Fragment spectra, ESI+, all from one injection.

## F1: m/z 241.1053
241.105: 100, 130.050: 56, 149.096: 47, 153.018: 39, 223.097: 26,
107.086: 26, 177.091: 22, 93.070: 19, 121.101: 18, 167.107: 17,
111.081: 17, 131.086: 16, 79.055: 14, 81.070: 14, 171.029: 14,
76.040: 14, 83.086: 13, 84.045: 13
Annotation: Low-mass fragments fit 131.086 C10H11+, 121.101 C9H13+, 107.086 C8H11+, 93.070 C7H9+, 84.045 C4H6NO+, 83.086 C6H11+, 81.070 C6H9+, 79.055 C6H7+, 76.040 C2H6NO2+. No formula scored well. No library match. tR 139 s.

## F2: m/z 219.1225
137.096: 100 C9H13O+ loss of CH6O4, 119.086: 71 C9H11+, 165.091: 47 C10H13O2+ loss of 3 H2O, 95.086: 32 C7H11+, 201.112: 22 C10H17O4+ loss of H2O,
109.101: 20 C8H13+, 183.102: 17 C10H15O3+ loss of 2 H2O, 155.107: 14 C9H15O2+ loss of CH2O2 + H2O, 91.054: 13 C7H7+, 93.070: 12 C7H9+,
147.081: 12 C10H11O+ loss of H8O4, 172.076: 8, 159.117: 6, 101.023: 6 C4H5O3+, 67.055: 6 C5H7+,
144.081: 5, 130.065: 4, 138.100: 4
Annotation: Tentatively 4-hydroxydecanedioic acid, O=C(O)CCCCCC(O)CCC(=O)O or a related isomer (C10H18O5, [M+H]+). Class: Hydroxy acids and derivatives. (p = 0.68). tR 138 s.
Chance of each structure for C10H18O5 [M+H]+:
- Hydroxysebacic acid, O=C(O)CCCCCCC(O)CC(=O)O 0.30
- 4-hydroxydecanedioic acid, O=C(O)CCCCCC(O)CCC(=O)O 0.05
- 5-Hydroxysebacate, O=C(O)CCCCC(O)CCCC(=O)O 0.05
- 2-Hydroxydecanedioic acid, O=C(O)CCCCCCCC(O)C(=O)O 0.03
- other 0.57

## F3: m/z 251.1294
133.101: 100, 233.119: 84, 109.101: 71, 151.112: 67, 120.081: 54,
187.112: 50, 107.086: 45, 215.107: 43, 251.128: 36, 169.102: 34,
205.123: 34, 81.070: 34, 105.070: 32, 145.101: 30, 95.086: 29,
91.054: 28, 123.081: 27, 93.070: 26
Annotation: Mass differences fit H2O to 233.119. Low-mass fragments fit 145.101 C11H13+, 133.101 C10H13+, 120.081 C8H10N+, 109.101 C8H13+, 107.086 C8H11+, 105.070 C8H9+, 95.086 C7H11+, 93.070 C7H9+, 91.054 C7H7+, 81.070 C6H9+. No formula scored well. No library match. tR 139 s.

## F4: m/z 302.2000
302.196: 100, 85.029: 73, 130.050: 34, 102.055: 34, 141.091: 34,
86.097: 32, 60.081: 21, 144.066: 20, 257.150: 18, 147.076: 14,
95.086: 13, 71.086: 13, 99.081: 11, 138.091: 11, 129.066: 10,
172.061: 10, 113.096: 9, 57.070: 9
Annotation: Low-mass fragments fit 102.055 C4H8NO2+, 95.086 C7H11+, 86.097 C5H12N+, 85.029 C4H5O2+, 71.086 C5H11+, 60.081 C3H10N+, 57.070 C4H9+. No formula scored well. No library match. tR 137 s.

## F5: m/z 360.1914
70.066: 100 C4H8N+, 213.124: 63 C10H17N2O3+, 217.134: 38 C13H17N2O+, 120.081: 37 C8H10N+, 245.129: 28 C14H17N2O2+,
116.071: 19 C5H10NO2+, 183.102: 13 C10H15O3+, 201.123: 11 C9H17N2O3+, 86.097: 9 C5H12N+, 360.191: 7 C19H26N3O4+ precursor,
85.029: 6 C4H5O2+, 167.107: 6 C10H15O2+, 107.086: 4 C8H11+, 149.096: 4 C10H13O+, 121.101: 4,
215.139: 3, 214.127: 3, 98.060: 3
Annotation: Likely Phe-Pro-Pro, NC(Cc1ccccc1)C(=O)N1CCCC1C(=O)N1CCCC1C(=O)O or a close isomer (C19H25N3O4, [M+H]+). Class: Polypeptides. (p = 0.75). tR 133 s.
Chance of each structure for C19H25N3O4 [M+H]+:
- Phe-Pro-Pro, NC(Cc1ccccc1)C(=O)N1CCCC1C(=O)N1CCCC1C(=O)O 0.75
- other 0.25

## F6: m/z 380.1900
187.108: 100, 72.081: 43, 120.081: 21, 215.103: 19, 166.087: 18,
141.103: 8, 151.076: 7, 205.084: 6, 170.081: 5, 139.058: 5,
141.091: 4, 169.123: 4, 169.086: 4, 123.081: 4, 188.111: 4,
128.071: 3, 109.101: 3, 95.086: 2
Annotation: Tentative composition C16H30NO9+. A better scan would help confirm this. Much of the strong signal is not assigned to this ion. tR 135 s.

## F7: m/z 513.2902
130.050: 100 C5H8NO3+, 257.150: 87 C12H21N2O4+, 147.077: 41 C5H11N2O3+, 129.066: 32 C5H9N2O2+, 240.123: 25 C12H18NO4+,
111.081: 21 C7H11O+, 84.045: 17 C4H6NO+, 128.107: 15 C7H14NO+, 269.117: 14 C17H17O3+, 83.086: 13 C6H11+,
101.071: 11 C4H9N2O+, 251.107: 9 C17H15O2+, 83.061: 7 C4H7N2+, 55.055: 6 C4H7+, 211.145: 5 C11H19N2O2+,
258.152: 4, 453.192: 4, 239.139: 4
Annotation: Tentative composition C24H41N4O8+. (p = 0.89). tR 137 s.

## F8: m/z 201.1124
137.096: 100 C9H13O+ loss of CH2O2 + H2O, 100.076: 92, 119.086: 85 C9H11+ loss of CH6O4, 95.086: 41 C7H11+, 165.091: 33 C10H13O2+ loss of 2 H2O,
109.101: 27 C8H13+ loss of C2H4O4, 201.112: 19 C10H17O4+ precursor, 93.070: 17 C7H9+, 155.107: 15 C9H15O2+ loss of CH2O2, 91.054: 15 C7H7+,
147.081: 14 C10H11O+ loss of 3 H2O, 67.055: 10 C5H7+, 101.023: 9 C4H5O3+, 183.102: 8 C10H15O3+ loss of H2O, 123.081: 8 C8H11O+ loss of C2H6O3,
118.086: 5, 57.034: 5 C3H5O+, 101.060: 4 C5H9O2+
Annotation: C10H17O4+; most likely C10H16O4 as [M+H]+. No structure assigned. (p = 0.75). tR 136 s.

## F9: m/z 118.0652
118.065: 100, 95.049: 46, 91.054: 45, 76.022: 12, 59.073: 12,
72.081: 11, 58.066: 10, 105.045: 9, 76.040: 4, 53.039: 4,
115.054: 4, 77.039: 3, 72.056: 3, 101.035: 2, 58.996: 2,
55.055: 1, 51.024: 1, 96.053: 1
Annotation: Ion formula C8H8N+; adduct and structure open. tR 134 s.

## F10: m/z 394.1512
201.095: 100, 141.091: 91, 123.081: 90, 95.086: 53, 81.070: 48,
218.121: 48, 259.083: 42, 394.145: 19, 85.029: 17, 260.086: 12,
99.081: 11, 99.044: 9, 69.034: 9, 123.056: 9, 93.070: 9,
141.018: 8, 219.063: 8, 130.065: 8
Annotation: Low-mass fragments fit 130.065 C9H8N+, 123.056 C6H7N2O+, 95.086 C7H11+, 93.070 C7H9+, 85.029 C4H5O2+, 81.070 C6H9+, 69.034 C4H5O+. No formula scored well. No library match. tR 137 s.

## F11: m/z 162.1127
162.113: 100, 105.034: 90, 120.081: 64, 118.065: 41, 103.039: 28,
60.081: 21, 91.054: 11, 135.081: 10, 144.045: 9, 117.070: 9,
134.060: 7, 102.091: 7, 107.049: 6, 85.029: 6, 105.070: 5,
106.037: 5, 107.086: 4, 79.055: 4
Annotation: Ion formula C7H16NO3+; adduct and structure open. tR 135 s.

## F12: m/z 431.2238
85.029: 100 C4H5O2+, 431.222: 67 C20H35N2O6S+ precursor, 251.128: 31 C14H19O4+, 130.086: 28 C6H12NO2+, 144.102: 21 C7H14NO2+,
60.081: 19 C3H10N+, 121.101: 16 C9H13+, 107.086: 16 C8H11+, 237.149: 13 C14H21O3+, 255.065: 13 C7H15N2O6S+,
93.070: 11 C7H9+, 149.096: 10 C10H13O+, 79.055: 10 C6H7+, 167.107: 8 C10H15O2+, 122.027: 6 C3H8NO2S+,
84.081: 5 C5H10N+, 296.185: 5 C16H26NO4+, 131.085: 3
Annotation: Tentative composition C20H35N2O6S+. (p = 0.59). tR 135 s.

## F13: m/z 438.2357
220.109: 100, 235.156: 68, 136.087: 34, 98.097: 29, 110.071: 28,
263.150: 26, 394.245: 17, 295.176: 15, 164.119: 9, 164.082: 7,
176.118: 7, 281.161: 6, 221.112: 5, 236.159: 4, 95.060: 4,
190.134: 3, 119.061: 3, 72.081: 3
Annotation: Mass differences fit CO2 to 394.245, C8H13NO5 to 235.156. Low-mass fragments fit 98.097 C6H12N+. No formula scored well. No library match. tR 131 s.

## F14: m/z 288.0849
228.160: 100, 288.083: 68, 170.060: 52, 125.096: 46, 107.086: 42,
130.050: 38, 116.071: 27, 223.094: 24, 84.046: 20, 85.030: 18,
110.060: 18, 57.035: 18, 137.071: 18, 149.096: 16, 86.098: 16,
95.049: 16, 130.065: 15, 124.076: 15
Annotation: Low-mass fragments fit 149.096 C10H13O+, 130.065 C9H8N+, 130.050 C5H8NO3+, 116.071 C5H10NO2+, 107.086 C8H11+. No formula scored well. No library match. tR 128 s.

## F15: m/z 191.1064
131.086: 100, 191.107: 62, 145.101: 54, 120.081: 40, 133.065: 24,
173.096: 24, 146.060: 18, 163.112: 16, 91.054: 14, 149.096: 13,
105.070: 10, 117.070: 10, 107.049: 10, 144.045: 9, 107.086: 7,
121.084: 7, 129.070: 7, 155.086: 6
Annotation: Mass differences fit H2O to 173.096, CO to 163.112, CH2O2 to 145.101, C2H4O2 to 131.086. Low-mass fragments fit 145.101 C11H13+, 131.086 C10H11+, 129.070 C10H9+, 120.081 C8H10N+, 117.070 C9H9+, 107.086 C8H11+, 105.070 C8H9+, 91.054 C7H7+. No formula scored well. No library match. tR 138 s.

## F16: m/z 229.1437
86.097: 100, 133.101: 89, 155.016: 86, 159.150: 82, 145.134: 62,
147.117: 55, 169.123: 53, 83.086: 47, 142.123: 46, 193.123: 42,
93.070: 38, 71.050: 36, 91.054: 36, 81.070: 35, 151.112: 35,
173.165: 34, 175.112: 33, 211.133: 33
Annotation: Mass differences fit 2 H2O to 193.123, 3 H2O to 175.112, C2H4O2 to 169.123, C6H10O4 to 83.086. Low-mass fragments fit 93.070 C7H9+, 86.097 C5H12N+, 83.086 C6H11+, 81.070 C6H9+, 71.050 C4H7O+. No formula scored well. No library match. tR 132 s.

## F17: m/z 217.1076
180.139: 100, 135.081: 65 C9H11O+ loss of CH6O4, 155.071: 56 C8H11O3+ loss of C2H6O2, 139.076: 53 C8H11O2+ loss of C2H6O3, 93.070: 52 C7H9+,
126.091: 51, 153.091: 48 C9H13O2+ loss of CH2O2 + H2O, 130.065: 40, 163.076: 35 C10H11O2+ loss of 3 H2O, 83.086: 34 C6H11+,
162.113: 34, 157.086: 31 C8H13O3+ loss of C2H4O2, 95.086: 31 C7H11+, 199.097: 30 C10H15O4+ loss of H2O, 181.142: 29,
55.055: 27 C4H7+, 107.049: 26 C7H7O+, 85.029: 26 C4H5O2+
Annotation: C10H17O5+; most likely C10H16O5 as [M+H]+. No structure assigned. (p = 0.89). tR 130 s.

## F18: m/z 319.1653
85.029: 100 C4H5O2+, 130.065: 84 C9H8N+, 319.165: 70 C17H23N2O4+ precursor, 176.071: 30 C10H10NO2+, 60.081: 18 C3H10N+,
260.092: 15 C14H14NO4+ loss of C3H9N, 144.102: 6 C7H14NO2+, 131.069: 3
Annotation: Tentatively C[N+](C)(C)CC(CC(=O)[O-])OC(=O)Cc1c[nH]c2ccccc12 (C17H22N2O4, [M+H]+). Class: Indoles and derivatives. (p = 0.63). tR 135 s.
Chance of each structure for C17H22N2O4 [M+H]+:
- C[N+](C)(C)CC(CC(=O)[O-])OC(=O)Cc1c[nH]c2ccccc12 0.63
- other 0.37

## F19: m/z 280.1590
110.071: 100, 141.128: 92 C9H17O+, 156.077: 66, 81.070: 50 C6H9+, 86.097: 50 C5H12N+,
262.147: 46 C12H24NO3S+ loss of H2O, 165.091: 27 C10H13O2+, 67.055: 21 C5H7+, 120.012: 19 C3H6NO2S+, 123.117: 18 C9H15+,
130.050: 16 C5H8NO3+, 71.050: 16 C4H7O+, 245.120: 14 C12H21O3S+ loss of H2O + NH3, 122.027: 14 C3H8NO2S+, 234.161: 12,
69.070: 12 C5H9+, 120.081: 12 C8H10N+, 99.081: 11 C6H11O+
Annotation: Tentative composition C12H26NO4S+. A better scan would help confirm this. (p = 0.53). tR 132 s.
Chance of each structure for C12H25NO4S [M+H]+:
- S-(1,4-dihydroxynonan-3-yl)-cysteine, CCCCCC(O)C(CCO)SCC(N)C(=O)O 0.28
- other 0.72

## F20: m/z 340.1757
85.029: 100 C4H5O2+, 340.176: 71 C17H26NO6+ precursor, 116.071: 34 C5H10NO2+, 133.065: 33 C9H9O+, 281.102: 30 C14H17O6+ loss of C3H9N,
137.060: 26 C8H9O2+, 60.081: 19 C3H10N+, 105.070: 16 C8H9+, 136.076: 13 C8H10NO+, 179.070: 9 C10H11O3+,
161.060: 8 C10H9O2+, 70.066: 8 C4H8N+, 164.071: 7 C9H10NO2+, 151.076: 7 C9H11O2+, 197.129: 7,
79.055: 7 C6H7+, 144.102: 6 C7H14NO2+, 197.081: 6 C10H13O4+
Annotation: C17H26NO6+; most likely C17H25NO6 as [M+H]+. No structure assigned. Class: Fatty Acyls. (p = 0.85). tR 136 s.

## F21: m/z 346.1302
122.027: 100 C3H8NO2S+, 161.096: 91 C11H13O+, 189.091: 65 C12H13O2+, 147.081: 41 C10H11O+, 119.086: 35 C9H11+,
207.102: 34 C12H15O3+, 179.107: 29 C11H15O2+, 133.101: 23 C10H13+, 85.029: 20 C4H5O2+, 165.091: 18 C10H13O2+,
143.086: 15 C11H11+, 112.076: 15 C6H10NO+, 105.070: 14 C8H9+, 169.098: 13, 107.086: 13 C8H11+,
86.097: 12 C5H12N+, 91.054: 12 C7H7+, 97.101: 12 C7H13+
Annotation: C15H24NO6S+; most likely C15H23NO6S as [M+H]+. No structure assigned. (p = 0.70). tR 139 s.

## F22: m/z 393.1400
259.083: 100, 393.141: 96 C17H21N4O7+ precursor, 69.034: 15 C4H5O+, 99.044: 14 C5H7O2+, 181.086: 11 C10H13O3+,
57.034: 10 C3H5O+, 163.076: 9 C10H11O2+, 199.097: 7 C10H15O4+, 71.050: 7 C4H7O+, 188.082: 7 C10H10N3O+,
135.081: 6 C9H11O+, 375.130: 6 C17H19N4O6+ loss of H2O, 81.034: 6 C5H5O+, 260.087: 5, 123.055: 5 C6H7N2O+,
93.070: 4 C7H9+, 75.044: 4 C3H7O2+, 117.055: 4 C5H9O3+
Annotation: C17H21N4O7+; most likely C17H20N4O7 as [M+H]+. No structure assigned. Class: Pteridines and derivatives. (p = 0.79). tR 139 s.
Chance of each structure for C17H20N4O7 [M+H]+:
- Cc1cc2nc3c(=O)[nH]c(=O)nc-3n(CC(O)C(O)C(O)CO)c2cc1CO 0.06
- Riboflavol, Cc1cc2nc3c(=O)n(O)c(=O)nc-3n(CC(O)C(O)C(O)CO)c2cc1C 0.05
- Cc1cc2c(nc3c(=O)[nH]c(=O)nc-3n2CC(O)C(O)C(O)CO)c(O)c1C (in silico) 0.03
- other 0.86

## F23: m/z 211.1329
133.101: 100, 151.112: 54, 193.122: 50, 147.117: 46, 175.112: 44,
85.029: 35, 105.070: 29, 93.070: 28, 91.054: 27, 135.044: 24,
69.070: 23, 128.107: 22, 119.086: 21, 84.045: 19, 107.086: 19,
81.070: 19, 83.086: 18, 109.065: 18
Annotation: Mass differences fit H2O to 193.122, 2 H2O to 175.112, C2H4O2 to 151.112, CH2O2 + H2O to 147.117. Low-mass fragments fit 147.117 C11H15+, 133.101 C10H13+, 119.086 C9H11+, 107.086 C8H11+, 105.070 C8H9+, 93.070 C7H9+, 91.054 C7H7+, 85.029 C4H5O2+, 83.086 C6H11+, 81.070 C6H9+, 69.070 C5H9+. No formula scored well. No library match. tR 134 s.

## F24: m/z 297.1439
150.092: 100 C9H12NO+, 255.134: 78 C12H19N2O4+ loss of C2H2O, 213.124: 24 C10H17N2O3+ loss of C4H4O2, 192.102: 19 C11H14NO2+, 237.124: 15 C12H17N2O3+ loss of C2H4O2,
297.145: 15 C14H21N2O5+ precursor, 85.029: 12 C4H5O2+, 84.081: 10 C5H10N+, 209.129: 7 C11H17N2O2+ loss of C3H4O3, 195.113: 7 C10H15N2O2+,
167.118: 7 C9H15N2O+, 178.087: 6 C10H12NO2+, 130.086: 5 C6H12NO2+, 130.050: 4 C5H8NO3+, 256.137: 4,
219.114: 4 C12H15N2O2+ loss of C2H6O3, 151.095: 4, 130.065: 4
Annotation: C14H21N2O5+; most likely C14H20N2O5 as [M+H]+. No structure assigned. Class: Carboxylic acids and derivatives. (p = 0.86). tR 130 s.

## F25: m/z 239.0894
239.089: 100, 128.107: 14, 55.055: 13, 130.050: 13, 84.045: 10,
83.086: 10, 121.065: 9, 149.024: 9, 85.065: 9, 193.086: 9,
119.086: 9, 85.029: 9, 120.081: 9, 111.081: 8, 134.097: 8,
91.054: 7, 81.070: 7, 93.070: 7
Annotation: Low-mass fragments fit 134.097 C9H12N+, 130.050 C5H8NO3+, 120.081 C8H10N+, 93.070 C7H9+, 85.029 C4H5O2+, 84.045 C4H6NO+, 83.086 C6H11+, 81.070 C6H9+, 55.055 C4H7+. No formula scored well. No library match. tR 140 s.

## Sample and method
Species: Homo sapiens
Mass spectrometer: Q Exactive
Study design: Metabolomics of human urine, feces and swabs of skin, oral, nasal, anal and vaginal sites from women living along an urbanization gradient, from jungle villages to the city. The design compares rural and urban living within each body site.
Run details: material: urine; method: C18 positive ESI, Q Exactive; extract: methanol; clinical group: healthy
Title: Amerindians UrbanizationGradient
Accession: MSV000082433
